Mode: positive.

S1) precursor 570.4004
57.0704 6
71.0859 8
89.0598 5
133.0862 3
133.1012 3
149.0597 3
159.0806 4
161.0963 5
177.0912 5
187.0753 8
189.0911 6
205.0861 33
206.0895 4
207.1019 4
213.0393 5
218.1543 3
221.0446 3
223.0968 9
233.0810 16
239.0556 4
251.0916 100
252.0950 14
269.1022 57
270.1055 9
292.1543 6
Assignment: Likely formula C31H52O8 ([M+NH4]+, ion C31H56NO8+). Observed at 6.8 min.
Peak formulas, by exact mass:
  57.0704 C4H9+
  71.0859 C5H11+
  159.0806 C11H11O+
  161.0963 C11H13O+
  177.0912 C11H13O2+
  187.0753 C12H11O2+
  189.0911 C12H13O2+
  205.0861 C12H13O3+
  213.0393 C9H9O6+
  223.0968 C12H15O4+
  233.0810 C13H13O4+
  251.0916 C13H15O5+
  269.1022 C13H17O6+
  292.1543 C16H22NO4+

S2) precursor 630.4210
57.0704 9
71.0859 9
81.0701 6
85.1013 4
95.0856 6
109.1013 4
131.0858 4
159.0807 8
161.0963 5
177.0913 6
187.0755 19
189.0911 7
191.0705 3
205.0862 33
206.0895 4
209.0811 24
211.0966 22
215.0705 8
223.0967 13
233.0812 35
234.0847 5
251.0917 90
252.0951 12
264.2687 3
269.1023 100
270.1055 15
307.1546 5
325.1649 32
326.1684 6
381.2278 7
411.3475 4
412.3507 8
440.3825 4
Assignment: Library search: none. No confident formula. Low-mass fragments fit 95.0856 C7H11+, 81.0701 C6H9+, 71.0859 C5H11+, 57.0704 C4H9+. Observed at 6.9 min.

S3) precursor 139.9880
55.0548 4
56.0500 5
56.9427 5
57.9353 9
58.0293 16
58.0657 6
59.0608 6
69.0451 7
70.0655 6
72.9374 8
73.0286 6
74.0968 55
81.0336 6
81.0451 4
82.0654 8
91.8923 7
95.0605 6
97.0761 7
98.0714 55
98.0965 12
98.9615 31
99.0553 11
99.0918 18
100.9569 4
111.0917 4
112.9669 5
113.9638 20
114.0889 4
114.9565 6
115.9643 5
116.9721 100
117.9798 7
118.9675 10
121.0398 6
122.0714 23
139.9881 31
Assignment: Likely inorganic or metal-containing ion. A better scan would help confirm this. Observed at 6.9 min.

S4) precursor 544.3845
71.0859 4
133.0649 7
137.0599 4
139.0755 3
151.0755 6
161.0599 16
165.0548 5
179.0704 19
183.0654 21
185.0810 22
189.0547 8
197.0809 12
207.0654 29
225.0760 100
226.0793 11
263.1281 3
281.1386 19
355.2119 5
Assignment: Likely formula C29H50O8 ([M+NH4]+, ion C29H54NO8+). A better scan would help confirm this. Observed at 6.9 min.
Peak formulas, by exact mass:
  133.0649 C9H9O+
  151.0755 C9H11O2+
  161.0599 C10H9O2+
  165.0548 C9H9O3+
  179.0704 C10H11O3+
  183.0654 C9H11O4+
  185.0810 C9H13O4+
  189.0547 C11H9O3+
  197.0809 C10H13O4+
  207.0654 C11H11O4+
  225.0760 C11H13O5+
  281.1386 C15H21O5+
  355.2119 C19H31O6+

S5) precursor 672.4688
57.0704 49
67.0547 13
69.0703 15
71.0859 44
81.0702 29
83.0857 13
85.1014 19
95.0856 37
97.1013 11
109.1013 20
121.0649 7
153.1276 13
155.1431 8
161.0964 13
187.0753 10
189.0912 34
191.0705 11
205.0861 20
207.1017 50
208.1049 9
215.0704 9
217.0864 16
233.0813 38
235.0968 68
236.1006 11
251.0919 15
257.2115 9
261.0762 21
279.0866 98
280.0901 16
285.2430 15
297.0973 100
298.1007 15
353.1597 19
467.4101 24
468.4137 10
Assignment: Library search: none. No confident formula. Low-mass fragments fit 155.1431 C10H19O+, 153.1276 C10H17O+, 121.0649 C8H9O+, 109.1013 C8H13+, 97.1013 C7H13+, 95.0856 C7H11+, 85.1014 C6H13+, 83.0857 C6H11+, 81.0702 C6H9+, 71.0859 C5H11+, 69.0703 C5H9+, 67.0547 C5H7+, 57.0704 C4H9+. Observed at 6.9 min.

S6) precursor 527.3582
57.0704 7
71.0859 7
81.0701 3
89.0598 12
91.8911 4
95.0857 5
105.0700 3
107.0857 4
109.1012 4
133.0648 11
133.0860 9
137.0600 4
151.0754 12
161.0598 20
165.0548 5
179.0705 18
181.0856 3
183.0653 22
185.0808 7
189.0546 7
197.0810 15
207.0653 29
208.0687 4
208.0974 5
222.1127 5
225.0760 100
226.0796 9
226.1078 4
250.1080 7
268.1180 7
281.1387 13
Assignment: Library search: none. No confident formula. Low-mass fragments fit 133.0860 C6H13O3+, 95.0857 C7H11+, 89.0598 C4H9O2+, 71.0859 C5H11+, 57.0704 C4H9+. Observed at 6.9 min.

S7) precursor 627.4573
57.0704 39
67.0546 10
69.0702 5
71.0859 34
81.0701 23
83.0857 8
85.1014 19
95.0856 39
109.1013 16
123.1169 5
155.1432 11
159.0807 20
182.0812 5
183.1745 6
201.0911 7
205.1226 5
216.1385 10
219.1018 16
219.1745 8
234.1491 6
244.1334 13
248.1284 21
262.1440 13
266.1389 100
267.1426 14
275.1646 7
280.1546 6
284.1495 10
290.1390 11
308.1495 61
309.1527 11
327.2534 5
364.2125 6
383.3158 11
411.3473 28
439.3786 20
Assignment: Likely formula C34H59NO8 ([M+NH4]+, ion C34H63N2O8+). Observed at 7.0 min.
Peak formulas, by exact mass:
  57.0704 C4H9+
  67.0546 C5H7+
  69.0702 C5H9+
  71.0859 C5H11+
  81.0701 C6H9+
  83.0857 C6H11+
  85.1014 C6H13+
  95.0856 C7H11+
  109.1013 C8H13+
  123.1169 C9H15+
  155.1432 C10H19O+
  159.0807 C11H11O+
  182.0812 C9H12NO3+
  183.1745 C12H23O+
  201.0911 C13H13O2+
  205.1226 C13H17O2+
  216.1385 C14H18NO+
  219.1018 C13H15O3+
  219.1745 C15H23O+
  234.1491 C14H20NO2+
  244.1334 C15H18NO2+
  248.1284 C14H18NO3+
  262.1440 C15H20NO3+
  266.1389 C14H20NO4+
  275.1646 C17H23O3+
  280.1546 C15H22NO4+
  284.1495 C14H22NO5+
  290.1390 C16H20NO4+
  308.1495 C16H22NO5+
  327.2534 C19H35O4+
  383.3158 C23H43O4+
  411.3473 C25H47O4+
  439.3786 C27H51O4+

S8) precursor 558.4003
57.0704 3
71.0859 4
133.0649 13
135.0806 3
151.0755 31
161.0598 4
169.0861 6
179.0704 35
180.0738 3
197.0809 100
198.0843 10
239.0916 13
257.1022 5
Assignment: Likely formula C30H52O8 ([M+NH4]+, ion C30H56NO8+). Observed at 7.0 min.
Peak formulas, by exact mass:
  133.0649 C9H9O+
  151.0755 C9H11O2+
  161.0598 C10H9O2+
  169.0861 C9H13O3+
  179.0704 C10H11O3+
  197.0809 C10H13O4+
  239.0916 C12H15O5+
  257.1022 C12H17O6+

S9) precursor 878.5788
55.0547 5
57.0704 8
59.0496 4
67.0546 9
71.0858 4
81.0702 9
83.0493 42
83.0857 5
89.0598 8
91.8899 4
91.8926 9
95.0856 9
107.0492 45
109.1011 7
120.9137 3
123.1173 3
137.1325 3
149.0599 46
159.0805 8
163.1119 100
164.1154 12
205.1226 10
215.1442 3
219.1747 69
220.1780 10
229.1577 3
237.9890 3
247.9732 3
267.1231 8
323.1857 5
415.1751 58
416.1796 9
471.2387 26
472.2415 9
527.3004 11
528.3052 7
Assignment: Likely formula C52H76O10 ([M+NH4]+, ion C52H80NO10+). A better scan would help confirm this. Observed at 7.0 min.
Peak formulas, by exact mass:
  55.0547 C4H7+
  57.0704 C4H9+
  67.0546 C5H7+
  81.0702 C6H9+
  83.0493 C5H7O+
  83.0857 C6H11+
  95.0856 C7H11+
  107.0492 C7H7O+
  109.1011 C8H13+
  149.0599 C9H9O2+
  159.0805 C11H11O+
  163.1119 C11H15O+
  205.1226 C13H17O2+
  219.1747 C15H23O+
  267.1231 C14H19O5+
  323.1857 C18H27O5+
  415.1751 C23H27O7+
  471.2387 C27H35O7+
  527.3004 C31H43O7+

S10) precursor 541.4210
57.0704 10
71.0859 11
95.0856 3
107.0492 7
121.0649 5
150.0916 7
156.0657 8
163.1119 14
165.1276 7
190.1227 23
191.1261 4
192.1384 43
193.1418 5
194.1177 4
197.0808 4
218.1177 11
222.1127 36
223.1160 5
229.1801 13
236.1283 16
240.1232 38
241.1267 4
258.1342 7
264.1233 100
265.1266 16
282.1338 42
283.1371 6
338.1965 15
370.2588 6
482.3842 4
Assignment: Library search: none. Ranked ion formulas (unconfirmed): C30H57N2O6+ 0.49. Low-mass fragments fit 165.1276 C11H17O+, 163.1119 C11H15O+, 156.0657 C7H10NO3+, 150.0916 C9H12NO+, 107.0492 C7H7O+, 71.0859 C5H11+, 57.0704 C4H9+. Observed at 7.0 min.

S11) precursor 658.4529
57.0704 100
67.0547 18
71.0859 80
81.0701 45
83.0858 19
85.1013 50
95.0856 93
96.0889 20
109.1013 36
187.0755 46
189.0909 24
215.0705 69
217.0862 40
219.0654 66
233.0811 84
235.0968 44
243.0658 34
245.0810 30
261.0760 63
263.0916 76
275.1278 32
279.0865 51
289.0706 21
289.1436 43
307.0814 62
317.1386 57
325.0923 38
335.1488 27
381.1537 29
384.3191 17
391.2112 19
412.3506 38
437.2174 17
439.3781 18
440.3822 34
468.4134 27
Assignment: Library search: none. No confident formula. Low-mass fragments fit 109.1013 C8H13+, 95.0856 C7H11+, 85.1013 C6H13+, 83.0858 C6H11+, 81.0701 C6H9+, 71.0859 C5H11+, 67.0547 C5H7+, 57.0704 C4H9+. Observed at 7.0 min.

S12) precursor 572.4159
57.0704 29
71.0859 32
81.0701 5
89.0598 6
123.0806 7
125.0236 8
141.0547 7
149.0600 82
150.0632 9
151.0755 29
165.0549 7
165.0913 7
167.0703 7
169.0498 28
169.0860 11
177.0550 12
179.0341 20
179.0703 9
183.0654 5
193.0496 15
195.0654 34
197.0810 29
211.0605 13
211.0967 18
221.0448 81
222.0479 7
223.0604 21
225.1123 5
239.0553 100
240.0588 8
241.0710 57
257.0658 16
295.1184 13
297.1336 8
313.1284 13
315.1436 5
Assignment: Tentative composition C31H58NO8+. Observed at 7.0 min.
Peak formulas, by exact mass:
  57.0704 C4H9+
  71.0859 C5H11+
  81.0701 C6H9+
  123.0806 C8H11O+
  125.0236 C6H5O3+
  141.0547 C7H9O3+
  149.0600 C9H9O2+
  151.0755 C9H11O2+
  165.0549 C9H9O3+
  165.0913 C10H13O2+
  167.0703 C9H11O3+
  169.0498 C8H9O4+
  169.0860 C9H13O3+
  177.0550 C10H9O3+
  179.0341 C9H7O4+
  179.0703 C10H11O3+
  183.0654 C9H11O4+
  193.0496 C10H9O4+
  195.0654 C10H11O4+
  197.0810 C10H13O4+
  211.0605 C10H11O5+
  211.0967 C11H15O4+
  221.0448 C11H9O5+
  223.0604 C11H11O5+
  225.1123 C12H17O4+
  239.0553 C11H11O6+
  241.0710 C11H13O6+
  257.0658 C11H13O7+
  295.1184 C15H19O6+
  297.1336 C15H21O6+
  313.1284 C15H21O7+
  315.1436 C15H23O7+

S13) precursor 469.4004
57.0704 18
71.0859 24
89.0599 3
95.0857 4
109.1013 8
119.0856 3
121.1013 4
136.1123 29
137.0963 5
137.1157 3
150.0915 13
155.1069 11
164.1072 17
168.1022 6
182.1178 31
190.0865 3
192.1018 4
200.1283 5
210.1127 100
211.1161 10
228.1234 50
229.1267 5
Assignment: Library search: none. Ranked ion formulas (unconfirmed): C27H53N2O4+ 0.82. If C27H53N2O4+: fragments: 228.1234 C11H18NO4+, 210.1127 C11H16NO3+, 200.1283 C10H18NO3+, 192.1018 C11H14NO2+, 182.1178 C10H16NO2+, 168.1022 C9H14NO2+, 164.1072 C10H14NO+, 155.1069 C9H15O2+, 150.0915 C9H12NO+, 137.0963 C9H13O+, 136.1123 C9H14N+, 109.1013 C8H13+, 71.0859 C5H11+, 57.0704 C4H9+. Observed at 7.0 min.

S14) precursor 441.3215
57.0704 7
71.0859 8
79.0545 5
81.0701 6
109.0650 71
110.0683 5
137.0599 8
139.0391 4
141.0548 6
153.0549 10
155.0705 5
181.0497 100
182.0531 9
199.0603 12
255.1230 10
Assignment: Tentative composition C25H45O6+. Observed at 7.0 min.
Candidates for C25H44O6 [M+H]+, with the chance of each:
  3,4-bis(2-ethylhexoxycarbonyl)cyclohexane-1-carboxylic acid, CCCCC(CC)COC(=O)C1CCC(C(=O)O)CC1C(=O)OCC(CC)CCCC 0.09
  3,5-bis(2-ethylhexoxycarbonyl)cyclohexane-1-carboxylic acid, CCCCC(CC)COC(=O)C1CC(C(=O)O)CC(C(=O)OCC(CC)CCCC)C1 0.05
  2,5-bis(2-ethylhexoxycarbonyl)cyclohexane-1-carboxylic acid, CCCCC(CC)COC(=O)C1CCC(C(=O)OCC(CC)CCCC)C(C(=O)O)C1 0.05
  CC(C)CCCCCOC(=O)C1CCC(C(=O)O)CC1C(=O)OCCCCCC(C)C 0.04
  3,4-bis(octoxycarbonyl)cyclohexane-1-carboxylic acid, CCCCCCCCOC(=O)C1CCC(C(=O)O)CC1C(=O)OCCCCCCCC 0.03
  not listed 0.74
Peak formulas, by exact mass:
  57.0704 C4H9+
  71.0859 C5H11+
  79.0545 C6H7+
  81.0701 C6H9+
  109.0650 C7H9O+
  137.0599 C8H9O2+
  139.0391 C7H7O3+
  141.0548 C7H9O3+
  153.0549 C8H9O3+
  155.0705 C8H11O3+
  181.0497 C9H9O4+
  199.0603 C9H11O5+
  255.1230 C13H19O5+

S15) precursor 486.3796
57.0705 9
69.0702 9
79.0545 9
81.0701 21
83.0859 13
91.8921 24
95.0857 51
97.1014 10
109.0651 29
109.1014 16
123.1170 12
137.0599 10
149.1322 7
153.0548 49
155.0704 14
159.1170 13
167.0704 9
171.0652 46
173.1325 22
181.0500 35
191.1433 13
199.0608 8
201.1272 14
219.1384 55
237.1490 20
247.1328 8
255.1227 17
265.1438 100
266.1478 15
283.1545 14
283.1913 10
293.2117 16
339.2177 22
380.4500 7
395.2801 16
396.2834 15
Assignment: Likely formula C27H48O6 ([M+NH4]+, ion C27H52NO6+). Class: Fatty Acyls. Observed at 7.0 min.
Peak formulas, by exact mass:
  57.0705 C4H9+
  69.0702 C5H9+
  79.0545 C6H7+
  81.0701 C6H9+
  83.0859 C6H11+
  95.0857 C7H11+
  97.1014 C7H13+
  109.0651 C7H9O+
  109.1014 C8H13+
  123.1170 C9H15+
  137.0599 C8H9O2+
  149.1322 C11H17+
  153.0548 C8H9O3+
  155.0704 C8H11O3+
  159.1170 C12H15+
  167.0704 C9H11O3+
  171.0652 C8H11O4+
  173.1325 C13H17+
  181.0500 C9H9O4+
  191.1433 C13H19O+
  199.0608 C9H11O5+
  201.1272 C14H17O+
  219.1384 C14H19O2+
  237.1490 C14H21O3+
  247.1328 C15H19O3+
  255.1227 C13H19O5+
  265.1438 C15H21O4+
  283.1913 C16H27O4+

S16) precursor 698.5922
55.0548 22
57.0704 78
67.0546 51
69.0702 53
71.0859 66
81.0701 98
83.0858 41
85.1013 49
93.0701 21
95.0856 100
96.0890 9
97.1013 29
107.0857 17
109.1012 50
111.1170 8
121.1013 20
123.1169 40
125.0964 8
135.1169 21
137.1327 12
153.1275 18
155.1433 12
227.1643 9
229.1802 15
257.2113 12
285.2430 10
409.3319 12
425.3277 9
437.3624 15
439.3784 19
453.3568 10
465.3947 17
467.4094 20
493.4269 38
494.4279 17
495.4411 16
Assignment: Tentative composition C41H80NO7+. Observed at 7.0 min.
Peak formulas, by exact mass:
  55.0548 C4H7+
  57.0704 C4H9+
  67.0546 C5H7+
  69.0702 C5H9+
  71.0859 C5H11+
  81.0701 C6H9+
  83.0858 C6H11+
  85.1013 C6H13+
  93.0701 C7H9+
  95.0856 C7H11+
  97.1013 C7H13+
  107.0857 C8H11+
  109.1012 C8H13+
  111.1170 C8H15+
  121.1013 C9H13+
  123.1169 C9H15+
  125.0964 C8H13O+
  135.1169 C10H15+
  137.1327 C10H17+
  153.1275 C10H17O+
  155.1433 C10H19O+
  227.1643 C13H23O3+
  229.1802 C13H25O3+
  257.2113 C15H29O3+
  285.2430 C17H33O3+
  409.3319 C25H45O4+
  425.3277 C25H45O5+
  437.3624 C27H49O4+
  439.3784 C27H51O4+
  453.3568 C27H49O5+
  465.3947 C29H53O4+
  467.4094 C29H55O4+
  493.4269 C31H57O4+
  495.4411 C31H59O4+

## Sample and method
Organism: Mus musculus
Mass spectrometer: Q Exactive
Method: C18 positive mode DDA Q Exactive
Project: Maternal Infant Mouse Antibiotics
Repository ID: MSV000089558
